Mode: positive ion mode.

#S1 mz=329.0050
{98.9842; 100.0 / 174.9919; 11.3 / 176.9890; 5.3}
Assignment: Tentative composition C9H19Cl3O4P+. The selected precursor is its M+2 isotope peak. (p = 0.78). tR 632 s. CE 57.

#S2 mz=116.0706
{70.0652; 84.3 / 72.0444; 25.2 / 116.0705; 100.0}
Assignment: C5H10NO2+; most likely C5H9NO2 as [M+H]+. No structure assigned. A better scan would help confirm this. (p = 0.83). tR 632 s. CE 57.
Candidates for C5H9NO2 [M+H]+, with the chance of each: Proline, O=C(O)C1CCCN1 0.32 | other 0.68
Peaks: 116.0705 precursor | 72.0444 C3H6NO+ loss of C2H4O | 70.0652 C4H8N+ loss of CH2O2

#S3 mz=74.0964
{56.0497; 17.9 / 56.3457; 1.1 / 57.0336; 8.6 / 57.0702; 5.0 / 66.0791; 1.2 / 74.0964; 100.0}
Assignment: Tentative composition C4H12N+. tR 633 s. CE 57.

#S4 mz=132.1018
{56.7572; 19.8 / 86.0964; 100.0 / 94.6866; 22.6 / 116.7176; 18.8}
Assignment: C6H14NO2+; most likely C6H13NO2 as [M+H]+. No structure assigned. Likely class: Carboxylic acids and derivatives. A better scan would help confirm this. (p = 0.93). tR 633 s. CE 57.
Candidates for C6H13NO2 [M+H]+, with the chance of each: Leucine, CC(C)CC(N)C(=O)O 0.45 | 2-(propylamino)propanoic acid, CCCNC(C)C(=O)O 0.04 | 2-(propan-2-ylamino)propanoic acid, CC(C)NC(C)C(=O)O 0.03 | other 0.48
Peaks: 86.0964 C5H12N+ loss of CH2O2

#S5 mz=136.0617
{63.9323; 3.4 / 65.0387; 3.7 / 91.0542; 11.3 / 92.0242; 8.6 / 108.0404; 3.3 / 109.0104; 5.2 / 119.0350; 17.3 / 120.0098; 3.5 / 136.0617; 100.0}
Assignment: The ion is C5H6N5+. tR 634 s. CE 57.

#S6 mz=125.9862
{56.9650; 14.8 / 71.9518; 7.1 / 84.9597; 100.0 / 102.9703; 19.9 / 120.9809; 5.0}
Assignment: Likely calcium adduct ion: CaC3H4NO2+. (p = 0.65). tR 634 s. CE 57.

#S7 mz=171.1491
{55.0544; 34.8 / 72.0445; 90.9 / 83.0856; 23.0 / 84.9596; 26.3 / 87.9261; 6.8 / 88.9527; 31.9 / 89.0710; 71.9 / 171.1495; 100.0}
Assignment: [M+H]+ of C9H18N2O; best candidate, uncertain: 3-Cyclohexyl-1,1-dimethylurea, CN(C)C(=O)NC1CCCCC1. (p = 0.55). tR 634 s. CE 57.
Candidates for C9H18N2O [M+H]+, with the chance of each: 3-Cyclohexyl-1,1-dimethylurea, CN(C)C(=O)NC1CCCCC1 0.55 | other 0.45
Peaks: 171.1495 precursor | 89.0710 C3H9N2O+ loss of C6H10 | 83.0856 C6H11+ loss of C3H8N2O | 72.0445 C3H6NO+ loss of C6H13N | 55.0544 C4H7+

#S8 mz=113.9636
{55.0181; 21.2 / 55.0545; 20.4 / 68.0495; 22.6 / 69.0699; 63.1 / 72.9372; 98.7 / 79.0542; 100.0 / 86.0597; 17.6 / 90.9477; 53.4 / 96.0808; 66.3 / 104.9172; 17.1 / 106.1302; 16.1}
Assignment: Likely iron adduct ion: FeC2H4NO+. (p = 0.97) The spectrum may be mixed. tR 635 s. CE 57.

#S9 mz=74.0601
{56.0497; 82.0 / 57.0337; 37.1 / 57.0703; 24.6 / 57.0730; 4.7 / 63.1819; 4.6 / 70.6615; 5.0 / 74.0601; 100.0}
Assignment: [M+H]+ of C3H7NO; best candidate, uncertain: Aminoacetone, CC(=O)CN. (p = 0.51) The spectrum may be mixed. tR 635 s. CE 57.
Candidates for C3H7NO [M+H]+, with the chance of each: Aminoacetone, CC(=O)CN 0.51 | other 0.49
Peaks: 74.0601 precursor | 57.0337 C3H5O+ loss of NH3 | 56.0497 C3H6N+ loss of H2O

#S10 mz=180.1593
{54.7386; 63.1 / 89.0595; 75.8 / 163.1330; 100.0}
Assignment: The ion is C8H22NO3+. (p = 1.00). tR 636 s. CE 57.
Peaks: 163.1330 C8H19O3+ loss of NH3 | 89.0595 C4H9O2+ loss of C4H13NO

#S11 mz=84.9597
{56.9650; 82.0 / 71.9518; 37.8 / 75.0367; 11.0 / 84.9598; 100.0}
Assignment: Likely inorganic or metal-containing ion. A better scan would help confirm this. (p = 0.78). tR 636 s. CE 57.

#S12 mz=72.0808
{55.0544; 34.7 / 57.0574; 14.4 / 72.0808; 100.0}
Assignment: The ion is C4H10N+. Possibly formed in the source. (p = 1.00). tR 636 s. CE 57.
Peaks: 72.0808 precursor | 55.0544 C4H7+ loss of NH3

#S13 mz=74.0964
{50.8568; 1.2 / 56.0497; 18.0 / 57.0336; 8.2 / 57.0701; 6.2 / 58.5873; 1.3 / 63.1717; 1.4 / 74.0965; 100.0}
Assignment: Tentative composition C4H12N+. tR 637 s. CE 57.

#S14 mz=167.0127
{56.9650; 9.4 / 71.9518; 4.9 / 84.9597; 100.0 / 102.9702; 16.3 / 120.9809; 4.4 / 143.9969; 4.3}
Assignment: Likely inorganic or metal-containing ion. (p = 0.80). tR 638 s. CE 57.

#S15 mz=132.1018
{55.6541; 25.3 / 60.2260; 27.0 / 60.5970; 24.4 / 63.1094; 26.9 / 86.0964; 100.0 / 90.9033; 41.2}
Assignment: The ion is C6H14NO2+. A better scan would help confirm this. Some main peaks are unassigned, so the spectrum may be mixed. tR 639 s. CE 57.

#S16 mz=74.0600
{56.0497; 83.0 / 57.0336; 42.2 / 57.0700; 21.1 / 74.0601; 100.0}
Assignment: [M+H]+ of C3H7NO; best candidate, uncertain: Aminoacetone, CC(=O)CN. (p = 0.52) The spectrum may be mixed. tR 640 s. CE 57.
Candidates for C3H7NO [M+H]+, with the chance of each: Aminoacetone, CC(=O)CN 0.52 | other 0.48
Peaks: 74.0601 precursor | 57.0336 C3H5O+ loss of NH3 | 56.0497 C3H6N+ loss of H2O

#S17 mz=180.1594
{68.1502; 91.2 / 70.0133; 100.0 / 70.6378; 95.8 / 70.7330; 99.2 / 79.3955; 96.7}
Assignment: The ion is C8H22NO3+. A better scan would help confirm this. Some main peaks are unassigned, so the spectrum may be mixed. tR 640 s. CE 57.

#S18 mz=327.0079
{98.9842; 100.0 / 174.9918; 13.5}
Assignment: The ion is C9H19Cl3O4P+. Likely class: Organic phosphoric acids and derivatives. (p = 0.93). tR 641 s. CE 57.
Candidates for C9H18Cl3O4P [M+H]+, with the chance of each: Tris(2-chloropropyl) phosphate, CC(Cl)COP(=O)(OCC(C)Cl)OCC(C)Cl 0.30 | Tris(1-chloro-2-propyl)phosphate, CC(CCl)OP(=O)(OC(C)CCl)OC(C)CCl 0.13 | Tris(3-chloropropyl) phosphate, O=P(OCCCCl)(OCCCCl)OCCCCl 0.03 | bis(1-chloropropan-2-yl) 2-chloropropyl phosphate, CC(Cl)COP(=O)(OC(C)CCl)OC(C)CCl 0.03 | other 0.51

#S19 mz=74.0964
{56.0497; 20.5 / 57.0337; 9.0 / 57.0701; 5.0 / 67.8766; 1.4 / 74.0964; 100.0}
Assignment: Tentative composition C4H12N+. tR 642 s. CE 57.

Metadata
Acquired on: Thermo Q Exactive HF hybrid Orbitrap
Run type: blank
Data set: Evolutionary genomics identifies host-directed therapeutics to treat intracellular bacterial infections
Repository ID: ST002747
